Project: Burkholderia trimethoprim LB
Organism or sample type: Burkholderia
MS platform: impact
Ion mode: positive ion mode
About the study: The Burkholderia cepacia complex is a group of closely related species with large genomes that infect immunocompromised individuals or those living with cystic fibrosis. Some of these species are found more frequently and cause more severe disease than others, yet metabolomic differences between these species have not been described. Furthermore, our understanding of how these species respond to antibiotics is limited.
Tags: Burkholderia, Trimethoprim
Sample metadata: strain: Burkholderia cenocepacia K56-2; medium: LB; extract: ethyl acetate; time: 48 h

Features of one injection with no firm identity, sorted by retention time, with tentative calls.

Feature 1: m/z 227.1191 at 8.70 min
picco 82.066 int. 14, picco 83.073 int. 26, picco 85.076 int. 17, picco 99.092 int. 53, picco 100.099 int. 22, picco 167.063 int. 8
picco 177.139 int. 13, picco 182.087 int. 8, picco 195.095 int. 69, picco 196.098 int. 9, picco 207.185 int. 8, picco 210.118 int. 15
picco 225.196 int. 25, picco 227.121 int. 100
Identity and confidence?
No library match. Formula candidates: C11H19N2OS+ (score 0.12, explains 79%). Small ions: 85.076 C4H9N2+, 82.066 C5H8N+.

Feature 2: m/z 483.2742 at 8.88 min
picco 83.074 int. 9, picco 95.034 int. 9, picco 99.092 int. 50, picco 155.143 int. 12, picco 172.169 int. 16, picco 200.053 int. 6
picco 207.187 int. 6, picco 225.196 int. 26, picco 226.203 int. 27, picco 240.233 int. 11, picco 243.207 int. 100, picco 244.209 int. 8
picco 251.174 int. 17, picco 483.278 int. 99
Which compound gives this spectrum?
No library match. Formula: undetermined. Small ions: 99.092 C5H11N2+, 95.034 C3H3N4+.

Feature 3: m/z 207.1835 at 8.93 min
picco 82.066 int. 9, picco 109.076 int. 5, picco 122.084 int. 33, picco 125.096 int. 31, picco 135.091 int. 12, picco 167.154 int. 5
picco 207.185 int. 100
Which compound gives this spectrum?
Ion formula probably C13H23N2+. A better scan would help confirm this. (p = 0.80).
Annotated peaks: m/z 207.185 precursor; m/z 167.154 C10H19N2+ (loss of C3H4); m/z 135.091 C8H11N2+ (loss of C5H12); m/z 109.076 C6H9N2+ (loss of C7H14); m/z 82.066 C5H8N+

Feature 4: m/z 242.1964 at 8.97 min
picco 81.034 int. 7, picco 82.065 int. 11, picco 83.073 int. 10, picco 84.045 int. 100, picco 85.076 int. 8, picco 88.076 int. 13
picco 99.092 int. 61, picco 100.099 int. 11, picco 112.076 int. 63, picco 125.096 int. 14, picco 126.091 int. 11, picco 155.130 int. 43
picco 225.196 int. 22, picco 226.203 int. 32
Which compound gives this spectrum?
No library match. Formula: undetermined. Small ions: 99.092 C5H11N2+, 85.076 C4H9N2+.

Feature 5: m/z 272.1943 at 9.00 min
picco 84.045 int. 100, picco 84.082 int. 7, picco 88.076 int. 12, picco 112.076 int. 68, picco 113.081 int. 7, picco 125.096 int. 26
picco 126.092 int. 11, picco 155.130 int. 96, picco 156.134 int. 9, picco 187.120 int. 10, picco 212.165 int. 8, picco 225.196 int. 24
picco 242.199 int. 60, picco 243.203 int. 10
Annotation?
Ion C13H26N3O3+, likely [M+H]+ of C13H25N3O3; structure open. (p = 0.82).
Annotated peaks: m/z 212.165 C12H22NO2+ (loss of CH4N2O); m/z 126.092 C7H12NO+; m/z 125.096 C8H13O+; m/z 112.076 C6H10NO+; m/z 88.076 C4H10NO+; m/z 84.082 C5H10N+; m/z 84.045 C4H6NO+
Chance of each structure for C13H25N3O3 [M+H]+: CCCCCC=CC(=O)NCC(C(C)C)[N+]([O-])=NO (in silico) (19%); not listed (81%)

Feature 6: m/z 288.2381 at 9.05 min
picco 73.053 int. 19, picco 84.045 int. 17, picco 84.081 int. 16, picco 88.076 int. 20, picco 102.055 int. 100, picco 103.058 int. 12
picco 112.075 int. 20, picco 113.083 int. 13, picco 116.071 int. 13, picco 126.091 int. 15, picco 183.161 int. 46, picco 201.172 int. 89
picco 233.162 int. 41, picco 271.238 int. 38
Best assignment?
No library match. Formula: undetermined. Small ions: 88.076 C4H10NO+, 84.081 C5H10N+, 84.045 C4H6NO+. Often a marker: 84.081 (lysine or pipecolate immonium), 84.045 (glutamate or glutamine fragment); isomers are possible.

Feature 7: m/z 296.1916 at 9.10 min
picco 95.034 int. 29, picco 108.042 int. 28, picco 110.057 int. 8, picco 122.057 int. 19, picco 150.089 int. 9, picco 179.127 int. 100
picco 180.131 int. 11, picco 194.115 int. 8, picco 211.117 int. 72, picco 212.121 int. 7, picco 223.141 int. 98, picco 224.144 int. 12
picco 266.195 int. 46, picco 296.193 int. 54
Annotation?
[M+Na]+ of C13H27N3O3, probably Fragin, CCCCCCCC(=O)NCC(C(C)C)[N+]([O-])=NO. This ion alone may not settle the call. (p = 0.71).
Annotated peaks: m/z 296.193 precursor; m/z 223.141 C10H20N2NaO2+ (loss of C3H7NO); m/z 194.115 C9H17NNaO2+; m/z 108.042 C4H7NNaO+

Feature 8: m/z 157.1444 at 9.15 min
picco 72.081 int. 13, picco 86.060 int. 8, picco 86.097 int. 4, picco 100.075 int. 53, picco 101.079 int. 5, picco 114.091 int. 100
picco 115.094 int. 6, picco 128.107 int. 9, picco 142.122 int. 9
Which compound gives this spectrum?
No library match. Formula candidates: C7H17N4+ (score 0.48, explains 87%). Small ions: 86.060 C4H8NO+, 72.081 C4H10N+.

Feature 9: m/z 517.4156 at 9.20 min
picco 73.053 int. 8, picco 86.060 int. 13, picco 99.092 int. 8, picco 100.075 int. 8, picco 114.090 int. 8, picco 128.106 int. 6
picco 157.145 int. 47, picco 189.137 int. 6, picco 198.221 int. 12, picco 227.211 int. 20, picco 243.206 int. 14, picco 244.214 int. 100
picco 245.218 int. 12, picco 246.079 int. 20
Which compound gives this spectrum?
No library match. Formula: undetermined. Small ions: 99.092 C5H11N2+, 86.060 C4H8NO+.

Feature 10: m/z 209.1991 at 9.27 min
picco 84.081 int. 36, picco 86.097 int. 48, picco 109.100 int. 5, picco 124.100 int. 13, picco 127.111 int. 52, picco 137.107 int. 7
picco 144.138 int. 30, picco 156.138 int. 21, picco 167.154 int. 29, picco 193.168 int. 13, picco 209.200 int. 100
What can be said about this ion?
Composition C13H25N2+; not identified further. (p = 0.95).
Annotated peaks: m/z 209.200 precursor; m/z 193.168 C12H21N2+ (loss of CH4); m/z 167.154 C10H19N2+ (loss of C3H6); m/z 137.107 C8H13N2+ (loss of C5H12); m/z 109.100 C8H13+; m/z 86.097 C5H12N+; m/z 84.081 C5H10N+
Chance of each structure for C13H24N2 [M+H]+: CCCCCCCc1ncc(C(C)C)[nH]1 (in silico) (13%); not listed (87%)

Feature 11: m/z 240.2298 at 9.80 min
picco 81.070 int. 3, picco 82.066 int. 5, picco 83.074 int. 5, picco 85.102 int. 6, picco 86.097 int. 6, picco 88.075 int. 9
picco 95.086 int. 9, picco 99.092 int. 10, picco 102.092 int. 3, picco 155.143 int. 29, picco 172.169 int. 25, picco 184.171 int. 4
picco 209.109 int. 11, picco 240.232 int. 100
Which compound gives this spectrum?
Ion formula probably C15H30NO+. (p = 0.72).
Annotated peaks: m/z 240.232 precursor; m/z 184.171 C11H22NO+ (loss of C4H8); m/z 172.169 C10H22NO+ (loss of C5H8); m/z 155.143 C10H19O+ (loss of C5H11N); m/z 102.092 C5H12NO+; m/z 95.086 C7H11+; m/z 88.075 C4H10NO+; m/z 86.097 C5H12N+; m/z 85.102 C6H13+; m/z 82.066 C5H8N+; m/z 81.070 C6H9+
Chance of each structure for C15H29NO [M+H]+: N-cyclopentyldecanamide, CCCCCCCCCC(=O)NC1CCCC1 (7%); N-(2-cyclopropylethyl)decanamide, CCCCCCCCCC(=O)NCCC1CC1 (5%); not listed (88%)

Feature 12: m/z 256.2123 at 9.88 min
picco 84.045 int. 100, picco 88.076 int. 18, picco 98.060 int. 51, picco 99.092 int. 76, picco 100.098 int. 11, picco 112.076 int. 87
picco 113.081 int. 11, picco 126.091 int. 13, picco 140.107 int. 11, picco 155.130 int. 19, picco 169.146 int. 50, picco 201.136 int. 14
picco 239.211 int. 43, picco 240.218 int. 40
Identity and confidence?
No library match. Formula candidates: C12H26N5O+ (score 0.11, explains 93%). Small ions: 99.092 C5H11N2+.

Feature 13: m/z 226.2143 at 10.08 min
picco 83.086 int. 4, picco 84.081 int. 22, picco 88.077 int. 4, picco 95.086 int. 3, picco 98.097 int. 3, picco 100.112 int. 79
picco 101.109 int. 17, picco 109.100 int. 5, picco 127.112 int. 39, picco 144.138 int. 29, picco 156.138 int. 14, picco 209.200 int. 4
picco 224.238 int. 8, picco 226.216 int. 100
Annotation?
Ion C14H28NO+, likely [M+H]+ of C14H27NO; structure open. (p = 0.87).
Annotated peaks: m/z 226.216 precursor; m/z 156.138 C9H18NO+ (loss of C5H10); m/z 144.138 C8H18NO+ (loss of C6H10); m/z 127.112 C8H15O+ (loss of C6H13N); m/z 109.100 C8H13+; m/z 100.112 C6H14N+; m/z 98.097 C6H12N+; m/z 95.086 C7H11+; m/z 88.077 C4H10NO+; m/z 84.081 C5H10N+; m/z 83.086 C6H11+

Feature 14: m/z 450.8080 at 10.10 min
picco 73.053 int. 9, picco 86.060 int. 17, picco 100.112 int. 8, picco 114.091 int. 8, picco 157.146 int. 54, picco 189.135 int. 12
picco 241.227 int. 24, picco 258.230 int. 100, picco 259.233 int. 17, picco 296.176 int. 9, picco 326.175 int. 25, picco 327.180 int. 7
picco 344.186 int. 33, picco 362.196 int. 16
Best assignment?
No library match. Formula: undetermined. Small ions: 100.112 C6H14N+, 86.060 C4H8NO+.

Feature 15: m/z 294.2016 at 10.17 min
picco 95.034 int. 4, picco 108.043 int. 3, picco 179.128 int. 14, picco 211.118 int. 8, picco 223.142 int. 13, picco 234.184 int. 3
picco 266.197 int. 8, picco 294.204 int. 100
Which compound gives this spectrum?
Ion C15H29NNaO3+, likely [M+Na]+ of C15H29NO3; structure open. This ion alone may not settle the call. (p = 0.88).
Annotated peaks: m/z 294.204 precursor; m/z 234.184 C13H25NNaO+ (loss of C2H4O2)

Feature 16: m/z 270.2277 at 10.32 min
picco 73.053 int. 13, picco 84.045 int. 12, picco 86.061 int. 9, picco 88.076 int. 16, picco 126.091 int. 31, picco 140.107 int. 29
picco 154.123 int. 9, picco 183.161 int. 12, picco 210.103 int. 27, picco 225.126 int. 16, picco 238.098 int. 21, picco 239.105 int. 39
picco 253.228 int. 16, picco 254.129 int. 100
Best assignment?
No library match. Formula: undetermined.

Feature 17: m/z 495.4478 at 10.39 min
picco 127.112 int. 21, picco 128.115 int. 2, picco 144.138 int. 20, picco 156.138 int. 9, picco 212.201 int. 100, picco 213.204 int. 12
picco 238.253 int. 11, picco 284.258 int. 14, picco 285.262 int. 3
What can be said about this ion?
Ion formula probably C30H59N2O3+. (p = 0.59).
Annotated peaks: m/z 284.258 C17H34NO2+; m/z 238.253 C16H32N+; m/z 212.201 C13H26NO+; m/z 156.138 C9H18NO+; m/z 144.138 C8H18NO+; m/z 127.112 C8H15O+

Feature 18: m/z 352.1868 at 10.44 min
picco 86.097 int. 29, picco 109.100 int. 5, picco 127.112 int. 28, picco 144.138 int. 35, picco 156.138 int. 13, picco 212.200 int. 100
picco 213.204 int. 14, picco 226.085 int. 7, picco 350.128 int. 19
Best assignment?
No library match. Formula candidates: C17H26N3O5+ (score 0.21, explains 81%). Small ions: 86.097 C5H12N+. Often a marker: 86.097 (leucine or isoleucine immonium); isomers are possible.

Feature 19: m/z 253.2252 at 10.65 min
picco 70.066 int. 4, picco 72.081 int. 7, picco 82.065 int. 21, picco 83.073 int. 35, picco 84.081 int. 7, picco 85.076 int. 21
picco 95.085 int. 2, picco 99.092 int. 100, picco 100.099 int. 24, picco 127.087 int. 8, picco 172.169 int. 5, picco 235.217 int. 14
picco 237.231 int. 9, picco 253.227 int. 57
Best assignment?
Ion formula probably C15H29N2O+. (p = 0.88).
Annotated peaks: m/z 253.227 precursor; m/z 235.217 C15H27N2+ (loss of H2O); m/z 172.169 C10H22NO+ (loss of C5H7N); m/z 127.087 C6H11N2O+; m/z 99.092 C5H11N2+; m/z 85.076 C4H9N2+; m/z 84.081 C5H10N+; m/z 82.065 C5H8N+; m/z 72.081 C4H10N+

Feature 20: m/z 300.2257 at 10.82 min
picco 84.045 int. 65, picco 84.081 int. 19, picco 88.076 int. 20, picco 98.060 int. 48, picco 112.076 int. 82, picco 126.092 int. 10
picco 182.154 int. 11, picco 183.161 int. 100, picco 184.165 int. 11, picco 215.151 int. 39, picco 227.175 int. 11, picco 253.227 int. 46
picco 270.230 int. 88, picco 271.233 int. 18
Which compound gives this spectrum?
Ion C15H30N3O3+, likely [M+H]+ of C15H29N3O3; structure open. (p = 0.76).
Annotated peaks: m/z 227.175 C12H23N2O2+ (loss of C3H7NO); m/z 182.154 C11H20NO+; m/z 126.092 C7H12NO+; m/z 112.076 C6H10NO+; m/z 98.060 C5H8NO+; m/z 88.076 C4H10NO+; m/z 84.081 C5H10N+; m/z 84.045 C4H6NO+

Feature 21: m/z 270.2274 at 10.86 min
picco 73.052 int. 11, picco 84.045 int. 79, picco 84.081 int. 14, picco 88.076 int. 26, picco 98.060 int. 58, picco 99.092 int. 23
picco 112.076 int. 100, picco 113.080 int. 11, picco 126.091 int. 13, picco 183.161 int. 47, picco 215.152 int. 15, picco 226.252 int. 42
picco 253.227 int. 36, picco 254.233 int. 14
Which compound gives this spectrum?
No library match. Formula: undetermined. Small ions: 99.092 C5H11N2+, 84.081 C5H10N+.

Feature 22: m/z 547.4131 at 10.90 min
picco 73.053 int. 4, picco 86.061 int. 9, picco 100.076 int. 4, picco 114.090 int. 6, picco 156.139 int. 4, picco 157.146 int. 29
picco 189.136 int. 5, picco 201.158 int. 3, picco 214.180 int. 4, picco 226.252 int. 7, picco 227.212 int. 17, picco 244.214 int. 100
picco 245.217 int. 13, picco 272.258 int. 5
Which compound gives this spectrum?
Ion formula probably C26H55N6O6+. (p = 0.77).
Annotated peaks: m/z 272.258 C16H34NO2+; m/z 244.214 C11H26N5O+; m/z 227.212 C13H27N2O+; m/z 226.252 C15H32N+; m/z 156.139 C9H18NO+; m/z 114.090 C6H12NO+; m/z 100.076 C5H10NO+; m/z 86.061 C4H8NO+
Chance of each structure for C13H27N3O3 [2M+H]+: Fragin, CCCCCCCC(=O)NCC(C(C)C)[N+]([O-])=NO (30%); not listed (70%)

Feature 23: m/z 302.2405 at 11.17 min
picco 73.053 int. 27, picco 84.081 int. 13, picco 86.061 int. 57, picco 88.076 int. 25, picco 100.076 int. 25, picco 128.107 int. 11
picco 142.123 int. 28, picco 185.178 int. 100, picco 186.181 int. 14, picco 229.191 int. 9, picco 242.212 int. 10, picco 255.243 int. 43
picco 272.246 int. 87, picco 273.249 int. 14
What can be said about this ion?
Ion C15H32N3O3+, likely [M+H]+ of C15H31N3O3; structure open. (p = 0.88).
Annotated peaks: m/z 242.212 C14H28NO2+ (loss of CH4N2O); m/z 229.191 C12H25N2O2+ (loss of C3H7NO); m/z 142.123 C8H16NO+; m/z 128.107 C7H14NO+; m/z 100.076 C5H10NO+; m/z 88.076 C4H10NO+; m/z 86.061 C4H8NO+; m/z 84.081 C5H10N+
Chance of each structure for C15H31N3O3 [M+H]+: CCCCCCCCCC(=O)NCC(C(C)C)[N+]([O-])=NO (in silico) (18%); not listed (82%)

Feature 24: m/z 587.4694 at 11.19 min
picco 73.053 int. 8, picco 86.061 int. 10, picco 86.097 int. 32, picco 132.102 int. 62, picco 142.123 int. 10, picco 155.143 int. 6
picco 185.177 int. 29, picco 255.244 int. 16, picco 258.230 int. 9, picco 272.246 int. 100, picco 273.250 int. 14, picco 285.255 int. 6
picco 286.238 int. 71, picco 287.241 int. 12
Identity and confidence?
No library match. Formula: undetermined. Small ions: 86.097 C5H12N+, 86.061 C4H8NO+. Often a marker: 86.097 (leucine or isoleucine immonium); isomers are possible.

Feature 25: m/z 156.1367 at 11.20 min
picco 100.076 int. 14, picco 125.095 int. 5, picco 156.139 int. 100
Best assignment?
Ion C9H18NO+, likely [M+H]+ of C9H17NO; structure open. A better scan would help confirm this. (p = 0.88).
Annotated peaks: m/z 156.139 precursor; m/z 125.095 C8H13O+ (loss of CH5N); m/z 100.076 C5H10NO+ (loss of C4H8)

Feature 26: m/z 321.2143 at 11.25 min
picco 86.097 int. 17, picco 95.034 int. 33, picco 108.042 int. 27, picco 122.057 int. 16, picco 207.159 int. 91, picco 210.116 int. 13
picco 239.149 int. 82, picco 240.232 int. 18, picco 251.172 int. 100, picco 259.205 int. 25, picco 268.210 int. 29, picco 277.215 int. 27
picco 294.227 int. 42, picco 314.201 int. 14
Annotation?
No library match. Formula: undetermined. Small ions: 86.097 C5H12N+. Often a marker: 86.097 (leucine or isoleucine immonium); isomers are possible.

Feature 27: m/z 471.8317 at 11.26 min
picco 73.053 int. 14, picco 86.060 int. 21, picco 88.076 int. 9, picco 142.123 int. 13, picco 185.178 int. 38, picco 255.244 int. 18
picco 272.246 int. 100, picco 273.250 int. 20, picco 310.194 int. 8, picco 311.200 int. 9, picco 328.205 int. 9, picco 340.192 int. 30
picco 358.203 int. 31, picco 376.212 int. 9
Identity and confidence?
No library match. Formula: undetermined. Small ions: 88.076 C4H10NO+, 86.060 C4H8NO+.

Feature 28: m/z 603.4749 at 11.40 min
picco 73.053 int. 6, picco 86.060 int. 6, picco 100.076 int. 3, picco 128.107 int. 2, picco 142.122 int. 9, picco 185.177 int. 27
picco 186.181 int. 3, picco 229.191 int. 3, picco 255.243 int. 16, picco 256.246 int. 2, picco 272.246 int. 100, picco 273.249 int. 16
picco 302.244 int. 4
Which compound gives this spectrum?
Ion formula probably C30H63N6O6+. (p = 0.82).
Annotated peaks: m/z 302.244 C15H32N3O3+; m/z 255.243 C15H31N2O+; m/z 142.122 C8H16NO+; m/z 86.060 C4H8NO+
Chance of each structure for C15H31N3O3 [2M+H]+: CCCCCCCCCC(=O)NCC(C(C)C)[N+]([O-])=NO (in silico) (21%); not listed (79%)

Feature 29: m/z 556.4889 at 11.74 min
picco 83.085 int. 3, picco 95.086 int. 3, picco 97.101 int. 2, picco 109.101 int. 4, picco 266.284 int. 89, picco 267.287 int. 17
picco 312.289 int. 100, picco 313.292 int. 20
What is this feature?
Ion C33H66NO5+, likely [M+H]+ of C33H65NO5; structure open. (p = 0.72).
Annotated peaks: m/z 312.289 C19H38NO2+; m/z 266.284 C18H36N+; m/z 109.101 C8H13+
